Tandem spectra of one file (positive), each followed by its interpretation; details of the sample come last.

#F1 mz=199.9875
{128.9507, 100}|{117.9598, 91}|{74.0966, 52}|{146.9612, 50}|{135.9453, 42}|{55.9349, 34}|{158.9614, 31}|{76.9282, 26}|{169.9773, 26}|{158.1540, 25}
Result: Likely inorganic or metal-containing ion. Confidence 0.80. Retention 5.4 min.

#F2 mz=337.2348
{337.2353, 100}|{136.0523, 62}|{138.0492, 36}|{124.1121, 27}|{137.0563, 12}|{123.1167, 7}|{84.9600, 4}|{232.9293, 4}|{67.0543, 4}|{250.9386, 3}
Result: Ion formula probably C18H34NaO4+. This scan alone may not settle the call. Retention 5.4 min.

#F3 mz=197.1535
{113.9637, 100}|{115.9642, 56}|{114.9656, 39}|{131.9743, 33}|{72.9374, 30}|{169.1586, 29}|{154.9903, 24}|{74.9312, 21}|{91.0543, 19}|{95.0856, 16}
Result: Ion formula probably C12H21O2+. Much of the strong signal is not assigned to this ion. Retention 5.3 min.

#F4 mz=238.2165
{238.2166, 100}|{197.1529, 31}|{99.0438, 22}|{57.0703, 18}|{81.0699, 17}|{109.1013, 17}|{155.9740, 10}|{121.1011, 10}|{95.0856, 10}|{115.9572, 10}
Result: Ion formula probably C15H28NO+. This ion alone may not settle the call. Confidence 0.86. Retention 5.4 min.
Peaks:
57.0703 C4H9+
81.0699 C6H9+
95.0856 C7H11+
109.1013 C8H13+
121.1011 C9H13+
238.2166 C15H28NO+ (precursor)

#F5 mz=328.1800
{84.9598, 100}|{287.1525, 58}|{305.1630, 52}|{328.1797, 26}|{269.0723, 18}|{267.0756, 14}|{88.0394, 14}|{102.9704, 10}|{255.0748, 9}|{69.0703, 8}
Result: Small ions: 88.0394 C3H6NO2+, 69.0703 C5H9+. Retention 5.4 min.

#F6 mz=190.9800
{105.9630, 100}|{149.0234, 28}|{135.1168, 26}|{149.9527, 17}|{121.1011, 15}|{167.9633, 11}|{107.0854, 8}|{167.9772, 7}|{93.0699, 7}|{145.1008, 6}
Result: Likely inorganic or metal-containing ion. Confidence 0.80. Retention 5.3 min.

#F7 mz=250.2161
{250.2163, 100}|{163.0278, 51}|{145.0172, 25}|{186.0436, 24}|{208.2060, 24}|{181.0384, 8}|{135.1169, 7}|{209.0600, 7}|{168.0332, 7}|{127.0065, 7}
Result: Composition C16H28NO+; not identified further. This ion alone may not settle the call. Retention 5.4 min.

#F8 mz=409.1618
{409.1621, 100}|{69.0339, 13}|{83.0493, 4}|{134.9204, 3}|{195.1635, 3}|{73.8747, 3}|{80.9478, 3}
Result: Ion formula probably C22H26NaO6+. Confidence 0.72. Retention 5.4 min.
Peaks:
69.0339 C4H5O+
83.0493 C5H7O+
409.1621 C22H26NaO6+ (precursor)

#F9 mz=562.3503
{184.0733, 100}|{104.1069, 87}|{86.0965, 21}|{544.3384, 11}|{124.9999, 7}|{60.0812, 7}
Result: Likely the lipid PC 20:2 (C28H52NO8P, [M+H]+). Confidence 0.83. Retention 5.3 min.
Peaks:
60.0812 C3H10N+
86.0965 C5H12N+
104.1069 C5H14NO+
124.9999 C2H6O4P+
184.0733 C5H15NO4P+
544.3384 C28H51NO7P+ loss of H2O

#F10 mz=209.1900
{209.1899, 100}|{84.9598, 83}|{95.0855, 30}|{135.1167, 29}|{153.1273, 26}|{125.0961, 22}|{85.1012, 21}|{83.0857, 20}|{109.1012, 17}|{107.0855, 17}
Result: Composition C14H25O+; not identified further. Confidence 0.97. Retention 5.3 min.
Chance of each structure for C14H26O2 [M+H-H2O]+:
2,4,7,9-Tetramethyl-5-decyne-4,7-diol, CC(C)CC(C)(O)C#CC(C)(O)CC(C)C (0.30)
other (0.70)
Peaks:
83.0857 C6H11+
85.1012 C6H13+
95.0855 C7H11+
107.0855 C8H11+
109.1012 C8H13+
125.0961 C8H13O+ loss of C6H12
135.1167 C10H15+ loss of C4H10O
153.1273 C10H17O+ loss of C4H8
209.1899 C14H25O+ (precursor)

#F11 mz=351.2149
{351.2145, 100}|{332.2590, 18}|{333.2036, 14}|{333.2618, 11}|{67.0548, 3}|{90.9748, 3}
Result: Ion formula probably C18H32NaO5+. This scan alone may not settle the call. Retention 5.3 min.

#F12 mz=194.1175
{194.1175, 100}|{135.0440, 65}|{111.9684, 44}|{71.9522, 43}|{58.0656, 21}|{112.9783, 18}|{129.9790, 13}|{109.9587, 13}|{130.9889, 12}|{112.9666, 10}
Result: Ion C11H16NO2+, likely [M]+ of C11H16NO2; structure open. Retention 5.3 min.

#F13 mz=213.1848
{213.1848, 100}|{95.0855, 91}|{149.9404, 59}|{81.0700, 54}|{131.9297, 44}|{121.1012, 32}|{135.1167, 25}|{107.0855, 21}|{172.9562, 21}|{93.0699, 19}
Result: Ion C13H25O2+, likely [M+H]+ of C13H24O2; structure open. Confidence 0.86. Retention 5.4 min.
Peaks:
81.0700 C6H9+
93.0699 C7H9+
95.0855 C7H11+
107.0855 C8H11+
135.1167 C10H15+ loss of C3H10O2
213.1848 C13H25O2+ (precursor)

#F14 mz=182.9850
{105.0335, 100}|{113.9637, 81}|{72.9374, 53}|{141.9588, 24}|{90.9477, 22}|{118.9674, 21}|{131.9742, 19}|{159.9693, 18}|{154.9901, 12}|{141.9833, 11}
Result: Likely inorganic or metal-containing ion. Confidence 0.80. Retention 5.4 min.

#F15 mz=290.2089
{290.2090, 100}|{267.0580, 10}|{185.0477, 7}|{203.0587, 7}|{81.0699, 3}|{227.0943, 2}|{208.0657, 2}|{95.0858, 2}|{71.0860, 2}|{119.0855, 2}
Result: Composition C16H29NNaO2+; not identified further. This ion alone may not settle the call. Retention 5.4 min.

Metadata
Organism: Mus musculus
Acquired on: Q Exactive
Study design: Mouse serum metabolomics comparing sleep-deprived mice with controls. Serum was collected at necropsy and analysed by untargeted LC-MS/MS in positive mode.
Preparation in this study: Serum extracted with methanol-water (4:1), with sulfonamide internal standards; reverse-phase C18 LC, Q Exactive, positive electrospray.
Run details: extract: methanol-water (4:1); material: serum; method: C18 reverse phase, positive mode, Q Exactive; treatment: sleep deprivation; strain: C57BL/6N
Title: ONR Primary - plasma
